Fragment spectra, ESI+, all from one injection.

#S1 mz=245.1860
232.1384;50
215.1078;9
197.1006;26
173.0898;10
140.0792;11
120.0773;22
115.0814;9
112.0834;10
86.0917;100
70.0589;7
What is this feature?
C12H25N2O3+; most likely C12H24N2O3 as [M+H]+. No structure assigned. Some main peaks are unassigned, so the spectrum may be mixed. RT = 185 s

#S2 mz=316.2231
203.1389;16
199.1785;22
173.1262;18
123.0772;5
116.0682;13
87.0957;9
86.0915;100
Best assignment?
Tentative composition C15H30N3O4+. This spectrum alone may not be enough to confirm it. Some main peaks are unassigned, so the spectrum may be mixed. RT = 183 s

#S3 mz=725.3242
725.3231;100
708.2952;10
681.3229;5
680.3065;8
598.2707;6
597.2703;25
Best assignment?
Precursor loses NH3 to 708.2952, CH3NO to 680.3065. Tentative formulas, best first: C36H50N2NaO12+ 0.30; C33H49N4O14+ 0.16; C26H53N4O19+ 0.11. RT = 180 s

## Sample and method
Organism: Homo sapiens
Instrument: maXis
Extract: ethyl acetate and methanol
Clinical group: cystic fibrosis
Material: sputum
Method: Bruker maXis Impact II, C18 reversed-phase LC-MS/MS
Data set: Longitudinal CF Sputum Samples
Tags: Cystic Fibrosis
Accession: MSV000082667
